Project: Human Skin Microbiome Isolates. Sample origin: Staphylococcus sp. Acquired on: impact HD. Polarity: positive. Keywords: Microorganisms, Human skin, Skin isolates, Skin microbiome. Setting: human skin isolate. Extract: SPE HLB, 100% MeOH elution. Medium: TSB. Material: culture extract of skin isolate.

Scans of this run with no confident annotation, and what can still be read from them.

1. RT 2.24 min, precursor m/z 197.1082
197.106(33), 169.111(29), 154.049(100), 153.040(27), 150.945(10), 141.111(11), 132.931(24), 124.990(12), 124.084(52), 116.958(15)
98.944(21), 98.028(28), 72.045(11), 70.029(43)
No formula scored well. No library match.

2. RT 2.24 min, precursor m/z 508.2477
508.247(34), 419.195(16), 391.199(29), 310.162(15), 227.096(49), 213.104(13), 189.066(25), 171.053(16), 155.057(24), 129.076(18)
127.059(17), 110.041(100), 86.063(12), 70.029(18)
Low-mass fragments fit 70.029 C3H4NO+. No formula scored well. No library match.

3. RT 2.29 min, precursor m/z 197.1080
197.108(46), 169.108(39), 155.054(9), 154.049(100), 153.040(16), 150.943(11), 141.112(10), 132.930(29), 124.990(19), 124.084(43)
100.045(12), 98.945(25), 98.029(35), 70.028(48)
No formula scored well. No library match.

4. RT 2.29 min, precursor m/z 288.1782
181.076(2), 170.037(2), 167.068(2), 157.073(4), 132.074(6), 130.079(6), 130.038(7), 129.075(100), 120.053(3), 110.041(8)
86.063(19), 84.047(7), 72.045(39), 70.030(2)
Probably not a sample metabolite as such: magnesium adduct ion, MgC13H28O5+. Confidence 0.64.

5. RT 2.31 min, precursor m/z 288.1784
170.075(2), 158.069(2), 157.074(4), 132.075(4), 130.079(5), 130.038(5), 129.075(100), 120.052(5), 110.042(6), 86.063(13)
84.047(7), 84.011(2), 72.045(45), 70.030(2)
Probably not a sample metabolite as such: magnesium adduct ion, MgC13H28O5+. Confidence 0.64.

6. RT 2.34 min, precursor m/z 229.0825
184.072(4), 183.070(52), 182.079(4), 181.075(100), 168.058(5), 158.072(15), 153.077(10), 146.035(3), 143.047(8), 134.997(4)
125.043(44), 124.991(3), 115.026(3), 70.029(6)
Low-mass fragments fit 153.077 C6H9N4O+, 70.029 C3H4NO+. No formula scored well. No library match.

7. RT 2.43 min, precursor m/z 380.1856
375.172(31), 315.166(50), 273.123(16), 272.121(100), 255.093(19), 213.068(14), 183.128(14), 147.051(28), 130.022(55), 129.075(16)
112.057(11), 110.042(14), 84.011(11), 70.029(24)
Low-mass fragments fit 70.029 C3H4NO+. No formula scored well. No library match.

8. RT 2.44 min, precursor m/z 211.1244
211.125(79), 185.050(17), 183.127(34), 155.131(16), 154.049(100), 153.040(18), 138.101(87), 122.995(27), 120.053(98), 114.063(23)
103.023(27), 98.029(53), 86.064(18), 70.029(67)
No formula scored well. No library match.

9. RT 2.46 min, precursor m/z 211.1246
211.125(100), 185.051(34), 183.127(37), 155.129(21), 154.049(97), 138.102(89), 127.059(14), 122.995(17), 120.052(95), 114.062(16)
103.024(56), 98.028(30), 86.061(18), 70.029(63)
No formula scored well. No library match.

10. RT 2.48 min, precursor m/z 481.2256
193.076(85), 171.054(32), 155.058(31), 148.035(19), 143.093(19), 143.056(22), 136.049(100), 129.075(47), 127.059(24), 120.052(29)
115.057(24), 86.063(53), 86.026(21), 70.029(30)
Low-mass fragments fit 70.029 C3H4NO+. No formula scored well. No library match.

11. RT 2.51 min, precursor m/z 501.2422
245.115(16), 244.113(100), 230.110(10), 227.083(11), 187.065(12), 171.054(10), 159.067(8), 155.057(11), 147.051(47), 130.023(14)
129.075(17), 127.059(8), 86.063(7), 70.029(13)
Low-mass fragments fit 159.067 C8H7N4+. No formula scored well. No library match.

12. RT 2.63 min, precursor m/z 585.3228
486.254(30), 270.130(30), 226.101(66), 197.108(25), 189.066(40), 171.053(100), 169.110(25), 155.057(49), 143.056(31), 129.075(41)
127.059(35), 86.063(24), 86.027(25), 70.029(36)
Low-mass fragments fit 70.029 C3H4NO+. No formula scored well. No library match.

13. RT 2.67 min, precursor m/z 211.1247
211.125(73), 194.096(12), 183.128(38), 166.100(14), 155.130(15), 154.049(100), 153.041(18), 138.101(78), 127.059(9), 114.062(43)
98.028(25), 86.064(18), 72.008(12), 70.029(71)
No formula scored well. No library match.

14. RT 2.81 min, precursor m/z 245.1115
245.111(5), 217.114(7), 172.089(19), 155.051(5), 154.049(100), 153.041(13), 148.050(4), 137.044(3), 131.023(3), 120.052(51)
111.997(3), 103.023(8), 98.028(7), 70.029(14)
Neutral losses: C3H9NO2 to 154.049. No formula scored well. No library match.

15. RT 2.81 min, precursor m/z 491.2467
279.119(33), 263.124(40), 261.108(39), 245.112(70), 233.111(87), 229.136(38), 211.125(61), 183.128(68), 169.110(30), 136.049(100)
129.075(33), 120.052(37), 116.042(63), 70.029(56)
Low-mass fragments fit 70.029 C3H4NO+. No formula scored well. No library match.

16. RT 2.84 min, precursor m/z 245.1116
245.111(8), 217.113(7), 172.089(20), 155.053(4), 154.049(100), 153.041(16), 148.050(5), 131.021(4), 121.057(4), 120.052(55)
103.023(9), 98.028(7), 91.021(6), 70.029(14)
Neutral losses: C3H9NO2 to 154.049. Low-mass fragments fit 70.029 C3H4NO+. No formula scored well. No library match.

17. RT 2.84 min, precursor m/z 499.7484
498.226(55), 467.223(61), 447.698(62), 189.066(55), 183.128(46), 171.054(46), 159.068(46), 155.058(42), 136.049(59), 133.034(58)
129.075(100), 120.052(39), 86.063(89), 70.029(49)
Low-mass fragments fit 70.029 C3H4NO+. No formula scored well. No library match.

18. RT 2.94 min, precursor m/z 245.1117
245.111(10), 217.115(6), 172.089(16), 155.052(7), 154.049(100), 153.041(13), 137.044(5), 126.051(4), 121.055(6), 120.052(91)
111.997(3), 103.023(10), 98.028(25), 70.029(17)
Neutral losses: C3H9NO2 to 154.049. Low-mass fragments fit 70.029 C3H4NO+. No formula scored well. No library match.

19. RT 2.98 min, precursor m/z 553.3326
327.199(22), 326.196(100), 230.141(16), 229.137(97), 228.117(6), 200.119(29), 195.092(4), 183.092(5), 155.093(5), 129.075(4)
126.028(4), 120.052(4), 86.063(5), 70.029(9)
Low-mass fragments fit 155.093 C6H11N4O+, 70.029 C3H4NO+. No formula scored well. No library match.

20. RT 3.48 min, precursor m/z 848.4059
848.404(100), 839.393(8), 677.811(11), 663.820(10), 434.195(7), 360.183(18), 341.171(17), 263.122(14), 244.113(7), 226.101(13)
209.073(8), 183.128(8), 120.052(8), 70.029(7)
Low-mass fragments fit 70.029 C3H4NO+. No formula scored well. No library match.

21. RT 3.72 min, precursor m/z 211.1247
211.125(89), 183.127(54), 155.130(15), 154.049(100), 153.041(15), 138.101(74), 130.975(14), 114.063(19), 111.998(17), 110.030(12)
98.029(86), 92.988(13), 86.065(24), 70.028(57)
No formula scored well. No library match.

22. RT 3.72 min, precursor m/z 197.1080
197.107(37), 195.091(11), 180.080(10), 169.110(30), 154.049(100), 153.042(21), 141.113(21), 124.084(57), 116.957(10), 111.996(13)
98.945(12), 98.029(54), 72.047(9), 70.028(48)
No formula scored well. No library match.

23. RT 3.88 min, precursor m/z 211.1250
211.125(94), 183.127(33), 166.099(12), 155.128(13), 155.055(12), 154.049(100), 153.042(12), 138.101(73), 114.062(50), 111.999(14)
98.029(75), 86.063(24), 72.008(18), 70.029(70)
No formula scored well. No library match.

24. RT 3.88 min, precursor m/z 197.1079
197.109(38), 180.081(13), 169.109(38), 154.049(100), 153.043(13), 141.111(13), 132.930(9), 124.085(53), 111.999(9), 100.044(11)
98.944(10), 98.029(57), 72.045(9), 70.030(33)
Neutral losses: NH3 to 180.081. No formula scored well. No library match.

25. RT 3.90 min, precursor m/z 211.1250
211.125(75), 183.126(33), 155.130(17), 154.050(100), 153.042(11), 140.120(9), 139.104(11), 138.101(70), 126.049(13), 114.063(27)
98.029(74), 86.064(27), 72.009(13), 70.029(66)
No formula scored well. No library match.

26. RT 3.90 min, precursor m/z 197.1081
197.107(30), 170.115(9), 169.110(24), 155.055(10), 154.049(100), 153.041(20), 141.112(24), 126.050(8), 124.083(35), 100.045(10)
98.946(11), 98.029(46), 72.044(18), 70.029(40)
No formula scored well. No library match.

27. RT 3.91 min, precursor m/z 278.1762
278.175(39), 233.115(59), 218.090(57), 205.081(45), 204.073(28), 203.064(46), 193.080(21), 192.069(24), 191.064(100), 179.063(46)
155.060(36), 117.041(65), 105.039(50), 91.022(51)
No formula scored well. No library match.

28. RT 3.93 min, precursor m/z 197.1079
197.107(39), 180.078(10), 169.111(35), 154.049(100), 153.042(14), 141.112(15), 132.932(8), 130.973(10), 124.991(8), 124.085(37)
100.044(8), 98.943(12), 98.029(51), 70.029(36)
No formula scored well. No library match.

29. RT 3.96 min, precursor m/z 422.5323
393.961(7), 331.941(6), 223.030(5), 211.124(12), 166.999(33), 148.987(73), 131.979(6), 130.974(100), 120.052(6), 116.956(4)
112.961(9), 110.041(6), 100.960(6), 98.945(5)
Reads as inorganic or metal-containing ion. Confidence 0.80.
